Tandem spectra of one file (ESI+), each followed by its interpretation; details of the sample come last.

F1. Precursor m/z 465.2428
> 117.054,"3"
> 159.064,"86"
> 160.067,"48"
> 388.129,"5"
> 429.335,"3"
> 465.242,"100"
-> Ion C23H38NaO8+, likely [M+Na]+ of C23H38O8; structure open. Another ion of the same compound would help confirm this. It comes off at 456 s.
Peak formulas, by exact mass: 117.054 C5H9O3+ | 159.064 C7H11O4+ | 465.242 precursor

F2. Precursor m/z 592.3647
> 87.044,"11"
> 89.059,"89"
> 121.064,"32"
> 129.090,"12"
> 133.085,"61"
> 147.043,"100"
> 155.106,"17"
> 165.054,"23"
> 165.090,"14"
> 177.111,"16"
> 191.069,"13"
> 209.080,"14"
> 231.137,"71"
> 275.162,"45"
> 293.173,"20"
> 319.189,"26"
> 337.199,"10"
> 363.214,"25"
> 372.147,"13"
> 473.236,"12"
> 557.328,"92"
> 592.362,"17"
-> Ion C29H54NO11+, likely [M+NH4]+ of C29H50O11; structure open. It comes off at 460 s.
Peak formulas, by exact mass: 87.044 C4H7O2+ | 89.059 C4H9O2+ | 121.064 C8H9O+ | 129.090 C7H13O2+ | 133.085 C6H13O3+ | 147.043 C9H7O2+ | 155.106 C9H15O2+ | 165.054 C9H9O3+ | 165.090 C10H13O2+ | 177.111 C8H17O4+ | 191.069 C11H11O3+ | 209.080 C11H13O4+ | 231.137 C15H19O2+ | 275.162 C17H23O3+ | 293.173 C17H25O4+ | 319.189 C19H27O4+ | 372.147 C13H26NO11+ | 557.328 C29H49O10+ | 592.362 precursor

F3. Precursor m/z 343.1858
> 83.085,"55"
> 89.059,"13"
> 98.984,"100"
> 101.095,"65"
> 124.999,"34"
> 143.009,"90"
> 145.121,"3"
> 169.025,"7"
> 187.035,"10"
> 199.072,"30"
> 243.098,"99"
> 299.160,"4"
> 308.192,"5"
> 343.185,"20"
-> [M+H]+ of C14H31O7P; a weak lead is bis(2-butoxyethyl) 2-hydroxyethyl phosphate, CCCCOCCOP(=O)(OCCO)OCCOCCCC or something close to it. Class: Organic phosphoric acids and derivatives. It comes off at 471 s.
Peak formulas, by exact mass: 83.085 C6H11+ | 89.059 C4H9O2+ | 98.984 H4O4P+ | 101.095 C6H13O+ | 124.999 C2H6O4P+ | 143.009 C2H8O5P+ | 169.025 C4H10O5P+ | 187.035 C4H12O6P+ | 199.072 C6H16O5P+ | 243.098 C8H20O6P+ | 343.185 precursor
Ranked candidates for C14H31O7P [M+H]+: bis(2-butoxyethyl) 2-hydroxyethyl phosphate, CCCCOCCOP(=O)(OCCO)OCCOCCCC 48% | CCCCOCCOCCOP(=O)(O)OCCOCCCC (in silico) 5% | something else 47%

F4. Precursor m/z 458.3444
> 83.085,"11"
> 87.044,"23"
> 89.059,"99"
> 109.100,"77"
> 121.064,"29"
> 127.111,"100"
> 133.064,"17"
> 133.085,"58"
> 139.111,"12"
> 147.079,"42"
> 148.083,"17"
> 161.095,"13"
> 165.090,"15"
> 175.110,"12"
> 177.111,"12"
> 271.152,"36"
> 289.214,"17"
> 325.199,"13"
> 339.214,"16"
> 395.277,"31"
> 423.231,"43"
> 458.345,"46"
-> Ion C25H48NO6+, likely [M+NH4]+ of C25H44O6; structure open. A better scan would help confirm this. It comes off at 509 s.
Peak formulas, by exact mass: 83.085 C6H11+ | 87.044 C4H7O2+ | 109.100 C8H13+ | 121.064 C8H9O+ | 127.111 C8H15O+ | 133.064 C9H9O+ | 139.111 C9H15O+ | 147.079 C10H11O+ | 161.095 C11H13O+ | 165.090 C10H13O2+ | 175.110 C12H15O+ | 271.152 C14H23O5+ | 395.277 C23H39O5+ | 458.345 precursor

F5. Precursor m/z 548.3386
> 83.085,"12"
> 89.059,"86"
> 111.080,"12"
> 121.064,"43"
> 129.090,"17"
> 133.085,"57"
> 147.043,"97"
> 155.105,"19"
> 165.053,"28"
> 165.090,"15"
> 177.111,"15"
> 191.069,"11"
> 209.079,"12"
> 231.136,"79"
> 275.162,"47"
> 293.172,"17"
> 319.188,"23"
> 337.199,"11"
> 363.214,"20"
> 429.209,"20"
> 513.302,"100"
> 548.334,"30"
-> Ion C27H50NO10+, likely [M+NH4]+ of C27H46O10; structure open. It comes off at 455 s.
Peak formulas, by exact mass: 83.085 C6H11+ | 89.059 C4H9O2+ | 111.080 C7H11O+ | 121.064 C8H9O+ | 129.090 C7H13O2+ | 133.085 C6H13O3+ | 147.043 C9H7O2+ | 155.105 C9H15O2+ | 165.053 C9H9O3+ | 165.090 C10H13O2+ | 177.111 C8H17O4+ | 191.069 C11H11O3+ | 209.079 C11H13O4+ | 231.136 C15H19O2+ | 275.162 C17H23O3+ | 293.172 C17H25O4+ | 513.302 C27H45O9+ | 548.334 precursor

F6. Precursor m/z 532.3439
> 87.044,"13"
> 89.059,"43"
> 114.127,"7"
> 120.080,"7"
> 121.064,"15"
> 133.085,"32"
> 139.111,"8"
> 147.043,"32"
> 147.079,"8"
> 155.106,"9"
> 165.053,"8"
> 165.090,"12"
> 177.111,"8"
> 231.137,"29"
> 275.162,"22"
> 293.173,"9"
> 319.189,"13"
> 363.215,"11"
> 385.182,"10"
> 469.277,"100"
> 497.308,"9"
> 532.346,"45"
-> Tentative composition C27H50NO9+. This spectrum alone may not be enough to confirm it. It comes off at 453 s.
Peak formulas, by exact mass: 87.044 C4H7O2+ | 89.059 C4H9O2+ | 121.064 C8H9O+ | 133.085 C6H13O3+ | 139.111 C9H15O+ | 147.043 C9H7O2+ | 147.079 C10H11O+ | 155.106 C9H15O2+ | 165.053 C9H9O3+ | 165.090 C10H13O2+ | 177.111 C8H17O4+ | 231.137 C15H19O2+ | 275.162 C17H23O3+ | 469.277 C25H41O8+ | 497.308 C27H45O8+ | 532.346 precursor

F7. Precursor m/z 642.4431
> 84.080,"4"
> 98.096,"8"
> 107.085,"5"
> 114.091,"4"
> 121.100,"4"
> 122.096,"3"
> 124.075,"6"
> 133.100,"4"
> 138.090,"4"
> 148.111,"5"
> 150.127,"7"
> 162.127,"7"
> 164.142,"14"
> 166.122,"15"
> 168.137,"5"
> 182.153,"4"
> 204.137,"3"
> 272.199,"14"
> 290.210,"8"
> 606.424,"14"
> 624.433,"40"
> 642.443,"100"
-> Tentative composition C37H60N3O6+. It comes off at 460 s.
Peak formulas, by exact mass: 84.080 C5H10N+ | 98.096 C6H12N+ | 107.085 C8H11+ | 114.091 C6H12NO+ | 121.100 C9H13+ | 122.096 C8H12N+ | 124.075 C7H10NO+ | 133.100 C10H13+ | 138.090 C8H12NO+ | 148.111 C10H14N+ | 150.127 C10H16N+ | 162.127 C11H16N+ | 164.142 C11H18N+ | 166.122 C10H16NO+ | 168.137 C10H18NO+ | 182.153 C11H20NO+ | 204.137 C13H18NO+ | 272.199 C18H26NO+ | 290.210 C18H28NO2+ | 606.424 C37H56N3O4+ | 624.433 C37H58N3O5+ | 642.443 precursor

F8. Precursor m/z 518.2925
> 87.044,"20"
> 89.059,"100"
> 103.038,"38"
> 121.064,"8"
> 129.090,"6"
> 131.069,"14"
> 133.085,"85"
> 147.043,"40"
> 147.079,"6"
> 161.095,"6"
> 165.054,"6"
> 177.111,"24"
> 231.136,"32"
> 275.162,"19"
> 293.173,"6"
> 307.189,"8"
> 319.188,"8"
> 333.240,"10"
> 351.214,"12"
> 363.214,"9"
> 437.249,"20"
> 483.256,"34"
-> Ion C25H44NO10+, likely [M+NH4]+ of C25H40O10; structure open. It comes off at 465 s.
Peak formulas, by exact mass: 87.044 C4H7O2+ | 89.059 C4H9O2+ | 103.038 C4H7O3+ | 121.064 C8H9O+ | 129.090 C7H13O2+ | 131.069 C6H11O3+ | 133.085 C6H13O3+ | 147.043 C9H7O2+ | 147.079 C10H11O+ | 161.095 C11H13O+ | 165.054 C9H9O3+ | 177.111 C8H17O4+ | 231.136 C15H19O2+ | 275.162 C17H23O3+ | 293.173 C17H25O4+ | 307.189 C18H27O4+ | 333.240 C21H33O3+ | 351.214 C20H31O5+ | 483.256 C25H39O9+

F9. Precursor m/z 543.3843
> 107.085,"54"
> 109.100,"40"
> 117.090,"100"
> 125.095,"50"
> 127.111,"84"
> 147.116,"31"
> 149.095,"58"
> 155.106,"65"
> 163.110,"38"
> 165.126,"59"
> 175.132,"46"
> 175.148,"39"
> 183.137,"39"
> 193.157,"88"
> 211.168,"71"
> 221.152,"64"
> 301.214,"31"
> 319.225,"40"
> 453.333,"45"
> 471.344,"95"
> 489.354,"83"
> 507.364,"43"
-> Ion C30H55O8+, likely [M+H]+ of C30H54O8; structure open. A better scan would help confirm this. It comes off at 457 s.
Peak formulas, by exact mass: 107.085 C8H11+ | 109.100 C8H13+ | 117.090 C6H13O2+ | 125.095 C8H13O+ | 127.111 C8H15O+ | 147.116 C11H15+ | 149.095 C10H13O+ | 155.106 C9H15O2+ | 163.110 C11H15O+ | 165.126 C11H17O+ | 175.132 C9H19O3+ | 175.148 C13H19+ | 183.137 C11H19O2+ | 193.157 C13H21O+ | 211.168 C13H23O2+ | 221.152 C14H21O2+ | 453.333 C30H45O3+ | 471.344 C30H47O4+ | 489.354 C30H49O5+ | 507.364 C30H51O6+

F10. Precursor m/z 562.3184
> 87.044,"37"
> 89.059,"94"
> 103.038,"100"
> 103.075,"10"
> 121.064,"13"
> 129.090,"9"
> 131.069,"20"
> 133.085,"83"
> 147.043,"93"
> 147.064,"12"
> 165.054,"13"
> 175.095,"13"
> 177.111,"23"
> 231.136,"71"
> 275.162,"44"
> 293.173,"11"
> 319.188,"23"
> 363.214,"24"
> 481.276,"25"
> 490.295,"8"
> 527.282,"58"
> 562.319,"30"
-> Ion C27H48NO11+, likely [M+NH4]+ of C27H44O11; structure open. It comes off at 467 s.
Peak formulas, by exact mass: 87.044 C4H7O2+ | 89.059 C4H9O2+ | 103.038 C4H7O3+ | 103.075 C5H11O2+ | 121.064 C8H9O+ | 129.090 C7H13O2+ | 131.069 C6H11O3+ | 133.085 C6H13O3+ | 147.043 C9H7O2+ | 147.064 C6H11O4+ | 165.054 C9H9O3+ | 175.095 C8H15O4+ | 177.111 C8H17O4+ | 231.136 C15H19O2+ | 275.162 C17H23O3+ | 293.173 C17H25O4+ | 481.276 C26H41O8+ | 527.282 C27H43O10+ | 562.319 precursor

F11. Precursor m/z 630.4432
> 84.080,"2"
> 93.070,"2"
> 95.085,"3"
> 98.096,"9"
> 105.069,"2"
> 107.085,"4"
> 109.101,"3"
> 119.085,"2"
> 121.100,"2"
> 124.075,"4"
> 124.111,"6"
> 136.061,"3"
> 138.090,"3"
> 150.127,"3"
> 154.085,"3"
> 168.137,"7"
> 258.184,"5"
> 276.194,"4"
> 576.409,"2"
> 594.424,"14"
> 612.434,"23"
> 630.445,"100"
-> Ion C36H60N3O6+, likely [M+H]+ of C36H59N3O6; structure open. It comes off at 455 s.
Peak formulas, by exact mass: 84.080 C5H10N+ | 93.070 C7H9+ | 95.085 C7H11+ | 98.096 C6H12N+ | 105.069 C8H9+ | 107.085 C8H11+ | 109.101 C8H13+ | 119.085 C9H11+ | 121.100 C9H13+ | 124.075 C7H10NO+ | 124.111 C8H14N+ | 138.090 C8H12NO+ | 150.127 C10H16N+ | 154.085 C8H12NO2+ | 168.137 C10H18NO+ | 258.184 C17H24NO+ | 276.194 C17H26NO2+ | 576.409 C33H56N2O6+• | 594.424 C36H56N3O4+ | 612.434 C36H58N3O5+ | 630.445 precursor

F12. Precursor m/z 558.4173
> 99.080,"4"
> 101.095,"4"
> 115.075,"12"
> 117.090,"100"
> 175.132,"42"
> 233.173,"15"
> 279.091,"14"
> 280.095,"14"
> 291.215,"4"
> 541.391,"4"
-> [M+NH4]+ of C27H56O10; a weak lead is PPG (9), CC(O)COC(C)COC(C)COC(C)COC(C)COC(C)COC(C)COC(C)COC(C)CO or something close to it. It comes off at 484 s.
Peak formulas, by exact mass: 99.080 C6H11O+ | 101.095 C6H13O+ | 115.075 C6H11O2+ | 117.090 C6H13O2+ | 175.132 C9H19O3+ | 233.173 C12H25O4+
Ranked candidates for C27H56O10 [M+NH4]+: PPG (9), CC(O)COC(C)COC(C)COC(C)COC(C)COC(C)COC(C)COC(C)COC(C)CO 40% | something else 60%

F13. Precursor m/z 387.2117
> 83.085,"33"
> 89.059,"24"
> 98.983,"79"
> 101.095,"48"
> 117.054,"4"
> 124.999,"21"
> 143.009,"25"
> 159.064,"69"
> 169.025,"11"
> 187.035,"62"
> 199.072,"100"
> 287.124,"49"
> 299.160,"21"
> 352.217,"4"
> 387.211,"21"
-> Ion C16H36O8P+, likely [M+H]+ of C16H35O8P; structure open. Class: Organic phosphoric acids and derivatives. It comes off at 478 s.
Peak formulas, by exact mass: 83.085 C6H11+ | 89.059 C4H9O2+ | 98.983 H4O4P+ | 101.095 C6H13O+ | 117.054 C5H9O3+ | 124.999 C2H6O4P+ | 143.009 C2H8O5P+ | 159.064 C7H11O4+ | 169.025 C4H10O5P+ | 187.035 C4H12O6P+ | 199.072 C6H16O5P+ | 287.124 C10H24O7P+ | 299.160 C12H28O6P+ | 387.211 precursor
Ranked candidates for C16H35O8P [M+H]+: CCCCOCCOP(=O)(OCCOCCO)OCCOCCCC (in silico) 21% | something else 79%

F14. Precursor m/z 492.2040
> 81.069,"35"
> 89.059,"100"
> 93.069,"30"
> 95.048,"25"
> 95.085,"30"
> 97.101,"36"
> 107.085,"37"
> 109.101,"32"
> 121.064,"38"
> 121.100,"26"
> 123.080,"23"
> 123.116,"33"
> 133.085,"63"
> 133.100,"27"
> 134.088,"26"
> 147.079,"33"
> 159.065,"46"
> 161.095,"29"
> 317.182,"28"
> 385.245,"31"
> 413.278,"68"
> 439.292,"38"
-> Tentative composition C21H34NO12+. It comes off at 462 s.
Peak formulas, by exact mass: 81.069 C6H9+ | 89.059 C4H9O2+ | 93.069 C7H9+ | 95.048 C6H7O+ | 95.085 C7H11+ | 97.101 C7H13+ | 107.085 C8H11+ | 109.101 C8H13+ | 121.064 C8H9O+ | 121.100 C9H13+ | 123.080 C8H11O+ | 123.116 C9H15+ | 133.085 C6H13O3+ | 133.100 C10H13+ | 147.079 C10H11O+ | 159.065 C7H11O4+ | 161.095 C11H13O+

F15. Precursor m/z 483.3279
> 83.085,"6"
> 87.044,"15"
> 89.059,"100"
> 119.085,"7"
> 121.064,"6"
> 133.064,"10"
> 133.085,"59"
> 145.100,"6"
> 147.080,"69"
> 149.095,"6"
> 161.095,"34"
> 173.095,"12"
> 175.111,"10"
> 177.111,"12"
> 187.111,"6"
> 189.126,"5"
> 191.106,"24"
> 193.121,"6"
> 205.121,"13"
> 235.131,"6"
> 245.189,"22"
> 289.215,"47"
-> Tentative composition C27H47O7+. Another ion of the same compound would help confirm this. It comes off at 512 s.
Peak formulas, by exact mass: 83.085 C6H11+ | 87.044 C4H7O2+ | 119.085 C9H11+ | 121.064 C8H9O+ | 133.064 C9H9O+ | 145.100 C11H13+ | 147.080 C10H11O+ | 149.095 C10H13O+ | 161.095 C11H13O+ | 173.095 C12H13O+ | 175.111 C12H15O+ | 187.111 C13H15O+ | 189.126 C13H17O+ | 191.106 C12H15O2+ | 193.121 C12H17O2+ | 205.121 C13H17O2+ | 235.131 C14H19O3+ | 245.189 C17H25O+ | 289.215 C19H29O2+

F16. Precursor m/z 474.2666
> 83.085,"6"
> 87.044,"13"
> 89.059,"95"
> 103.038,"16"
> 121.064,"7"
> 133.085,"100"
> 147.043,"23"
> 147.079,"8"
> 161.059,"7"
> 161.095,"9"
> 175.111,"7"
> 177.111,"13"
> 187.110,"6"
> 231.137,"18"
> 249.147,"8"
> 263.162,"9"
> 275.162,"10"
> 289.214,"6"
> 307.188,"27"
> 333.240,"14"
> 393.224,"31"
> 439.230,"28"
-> Ion C23H40NO9+, likely [M+NH4]+ of C23H36O9; structure open. A better scan would help confirm this. It comes off at 461 s.
Peak formulas, by exact mass: 83.085 C6H11+ | 87.044 C4H7O2+ | 89.059 C4H9O2+ | 103.038 C4H7O3+ | 121.064 C8H9O+ | 133.085 C6H13O3+ | 147.043 C9H7O2+ | 147.079 C10H11O+ | 161.059 C10H9O2+ | 161.095 C11H13O+ | 175.111 C12H15O+ | 177.111 C8H17O4+ | 187.110 C13H15O+ | 231.137 C15H19O2+ | 249.147 C15H21O3+ | 263.162 C16H23O3+ | 289.214 C19H29O2+ | 307.188 C18H27O4+ | 333.240 C21H33O3+ | 393.224 C22H33O6+ | 439.230 C23H35O8+

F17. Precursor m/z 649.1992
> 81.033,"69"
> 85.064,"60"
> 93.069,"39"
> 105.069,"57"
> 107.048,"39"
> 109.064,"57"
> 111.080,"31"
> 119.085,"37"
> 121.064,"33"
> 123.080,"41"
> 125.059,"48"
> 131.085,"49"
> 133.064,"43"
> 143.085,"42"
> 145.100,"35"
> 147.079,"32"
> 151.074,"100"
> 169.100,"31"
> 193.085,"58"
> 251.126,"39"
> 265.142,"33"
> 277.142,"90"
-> Low-mass fragments fit 169.100 C13H13+, 145.100 C11H13+, 143.085 C11H11+, 131.085 C10H11+, 125.059 C7H9O2+, 123.080 C8H11O+, 121.064 C8H9O+, 119.085 C9H11+, 111.080 C7H11O+, 109.064 C7H9O+, 107.048 C7H7O+, 105.069 C8H9+, 93.069 C7H9+, 85.064 C5H9O+, 81.033 C5H5O+. Formula candidates: C20H41O23+ (100% of fragment height). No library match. It comes off at 510 s.

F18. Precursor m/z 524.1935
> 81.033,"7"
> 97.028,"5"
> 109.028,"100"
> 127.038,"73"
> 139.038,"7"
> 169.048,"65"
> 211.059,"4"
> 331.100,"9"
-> [M+NH4]+ of C21H30O14; a weak lead is CC(=O)OCC(COC(C)=O)OC1OC(COC(C)=O)C(OC(C)=O)C(OC(C)=O)C1OC(C)=O or something close to it. It comes off at 454 s.
Peak formulas, by exact mass: 81.033 C5H5O+ | 97.028 C5H5O2+ | 109.028 C6H5O2+ | 127.038 C6H7O3+ | 139.038 C7H7O3+ | 169.048 C8H9O4+ | 211.059 C10H11O5+ | 331.100 C14H19O9+
Ranked candidates for C21H30O14 [M+NH4]+: CC(=O)OCC(COC(C)=O)OC1OC(COC(C)=O)C(OC(C)=O)C(OC(C)=O)C1OC(C)=O 24% | CC(=O)OCC(COC1OC(COC(C)=O)C(OC(C)=O)C(OC(C)=O)C1OC(C)=O)OC(C)=O 12% | something else 64%

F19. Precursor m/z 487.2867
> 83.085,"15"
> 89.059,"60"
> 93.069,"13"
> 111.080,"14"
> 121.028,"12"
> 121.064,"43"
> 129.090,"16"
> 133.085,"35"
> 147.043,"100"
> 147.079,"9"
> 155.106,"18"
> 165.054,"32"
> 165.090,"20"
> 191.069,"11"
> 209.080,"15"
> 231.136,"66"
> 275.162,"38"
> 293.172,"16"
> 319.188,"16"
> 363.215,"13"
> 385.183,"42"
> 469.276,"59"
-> Ion C25H43O9+, likely [M+H]+ of C25H42O9; structure open. It comes off at 454 s.
Peak formulas, by exact mass: 83.085 C6H11+ | 89.059 C4H9O2+ | 93.069 C7H9+ | 111.080 C7H11O+ | 121.028 C7H5O2+ | 121.064 C8H9O+ | 129.090 C7H13O2+ | 133.085 C6H13O3+ | 147.043 C9H7O2+ | 147.079 C10H11O+ | 155.106 C9H15O2+ | 165.054 C9H9O3+ | 165.090 C10H13O2+ | 191.069 C11H11O3+ | 209.080 C11H13O4+ | 231.136 C15H19O2+ | 293.172 C17H25O4+ | 385.183 C19H29O8+ | 469.276 C25H41O8+

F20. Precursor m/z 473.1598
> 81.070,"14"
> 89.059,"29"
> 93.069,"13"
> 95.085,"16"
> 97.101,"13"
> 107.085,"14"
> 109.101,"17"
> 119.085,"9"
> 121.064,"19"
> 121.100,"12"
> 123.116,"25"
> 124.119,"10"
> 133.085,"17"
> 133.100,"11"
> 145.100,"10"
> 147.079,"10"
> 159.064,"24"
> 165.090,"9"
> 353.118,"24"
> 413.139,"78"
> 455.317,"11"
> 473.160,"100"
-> Ion C19H30NaO12+, likely [M+Na]+ of C19H30O12; structure open. A better scan would help confirm this. It comes off at 470 s.
Peak formulas, by exact mass: 81.070 C6H9+ | 89.059 C4H9O2+ | 93.069 C7H9+ | 95.085 C7H11+ | 97.101 C7H13+ | 107.085 C8H11+ | 109.101 C8H13+ | 119.085 C9H11+ | 121.064 C8H9O+ | 121.100 C9H13+ | 123.116 C9H15+ | 133.085 C6H13O3+ | 133.100 C10H13+ | 145.100 C11H13+ | 147.079 C10H11O+ | 159.064 C7H11O4+ | 165.090 C10H13O2+ | 353.118 C15H22NaO8+ | 413.139 C17H26NaO10+ | 473.160 precursor
Ranked candidates for C19H30O12 [M+Na]+: CC(=O)OCC(COC(C)=O)OCC(COC(COC(C)=O)COC(C)=O)OC(C)=O 18% | CC(=O)OCC(COCC(COC(C)=O)OC(COC(C)=O)COC(C)=O)OC(C)=O 9% | CC(=O)OCC(COCC(COCC(COC(C)=O)OC(C)=O)OC(C)=O)OC(C)=O (in silico) 3% | something else 70%

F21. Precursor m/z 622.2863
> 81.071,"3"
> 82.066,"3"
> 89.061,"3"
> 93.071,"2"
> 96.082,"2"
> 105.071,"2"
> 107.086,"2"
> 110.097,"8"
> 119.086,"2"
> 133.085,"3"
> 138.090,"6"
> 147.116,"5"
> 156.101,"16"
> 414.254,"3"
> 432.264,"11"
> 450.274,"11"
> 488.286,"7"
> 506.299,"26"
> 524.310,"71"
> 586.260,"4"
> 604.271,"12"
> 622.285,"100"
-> Precursor loses H3PO4 to 524.310. Low-mass fragments fit 156.101 C8H14NO2+, 147.116 C11H15+, 138.090 C8H12NO+. No confident formula. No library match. It comes off at 480 s.

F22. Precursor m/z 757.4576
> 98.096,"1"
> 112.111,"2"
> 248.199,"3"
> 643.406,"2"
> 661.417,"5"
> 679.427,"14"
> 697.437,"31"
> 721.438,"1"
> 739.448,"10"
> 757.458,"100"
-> Ion C42H65N2O10+, likely [M+H]+ of C42H64N2O10; structure open. It comes off at 478 s.
Peak formulas, by exact mass: 98.096 C6H12N+ | 112.111 C7H14N+ | 248.199 C16H26NO+ | 643.406 C40H55N2O5+ | 661.417 C40H57N2O6+ | 679.427 C40H59N2O7+ | 697.437 C40H61N2O8+ | 721.438 C42H61N2O8+ | 739.448 C42H63N2O9+ | 757.458 precursor
Ranked candidates for C42H64N2O10 [M+H]+: CNCCNCC1(O)C2OC(=O)C=C2C2C(CC3(O)C2(C)CCC2C3(O)CC3CC(C(C)C4CCCC4)CCC4C(O)CCC2(C=O)C34OC(C)=O)C1O (in silico) 5% | CNCCNCC1(O)C2OC(=O)C=C2C2C(CC3(OC(C)=O)C2(C)CCC2C3(O)CC3CC(C(C)C4CCCC4)CCC4C(O)CCC2(C=O)C34O)C1O (in silico) 3% | CNCCNCC1(O)C2OC(=O)C=C2C2C(CC3(O)C2(C)CCC2C3(O)CC3CC(C(C)C4CCCC4)CCC4C(OC(C)=O)CCC2(C=O)C34O)C1O (in silico) 3% | something else 89%

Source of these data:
Source given for the study: environmental samples
Instrument: Q Exactive
Study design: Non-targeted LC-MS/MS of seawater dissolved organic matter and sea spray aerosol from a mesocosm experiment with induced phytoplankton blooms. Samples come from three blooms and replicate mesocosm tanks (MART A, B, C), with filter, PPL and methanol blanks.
Sample: setting: BEAST 2018 mesocosm experiment; bloom: 3; material: sea spray aerosol
Study: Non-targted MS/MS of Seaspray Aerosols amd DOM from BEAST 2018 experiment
